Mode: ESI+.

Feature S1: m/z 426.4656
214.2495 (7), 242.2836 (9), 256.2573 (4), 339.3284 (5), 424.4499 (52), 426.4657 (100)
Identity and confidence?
Candidate ion formulas, none certain: C28H60NO+ (60% of fragment height). Top candidate: [M+H]+ of C28H59NO. Observed at 9.3 min.

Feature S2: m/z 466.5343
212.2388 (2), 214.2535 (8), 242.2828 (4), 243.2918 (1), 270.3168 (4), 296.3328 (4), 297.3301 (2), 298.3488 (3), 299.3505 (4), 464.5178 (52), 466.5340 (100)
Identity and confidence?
Composition C32H68N+; not identified further. A better scan would help confirm this. Observed at 13.2 min.

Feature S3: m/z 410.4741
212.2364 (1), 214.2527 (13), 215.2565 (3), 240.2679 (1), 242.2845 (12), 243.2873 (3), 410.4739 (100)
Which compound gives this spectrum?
Candidate ion formulas, none certain: C28H60N+ (74% of fragment height). Observed at 10.7 min.

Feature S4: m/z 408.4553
212.2372 (8, C14H30N+), 214.2515 (28, C14H32N+), 240.2639 (8), 242.2832 (23, C16H36N+), 408.4580 (100, precursor)
Annotation?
Ion formula probably C28H58N+. Confidence 0.82. Observed at 10.6 min.
Structure candidates for C28H57N [M+H]+, most likely first: N-[(E)-tetradec-2-enyl]tetradecan-1-amine, CCCCCCCCCCCC=CCNCCCCCCCCCCCCCC, p=42% | not listed, p=58%

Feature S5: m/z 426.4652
183.1739 (22, C12H23O+), 184.1797 (5), 211.2062 (18, C14H27O+), 212.2110 (9), 214.2497 (7), 242.2822 (5, C16H36N+), 339.3262 (18), 340.3212 (4), 424.4539 (8), 426.4677 (100, precursor)
Identity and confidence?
Ion formula probably C28H60NO+. A better scan would help confirm this. Confidence 0.76. Observed at 9.9 min.

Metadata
Source given for the study: Homo sapiens
MS platform: maXis
Material: child mattress dust
Health: no asthma
Project: Mattress Dust
Tags: asthma
MassIVE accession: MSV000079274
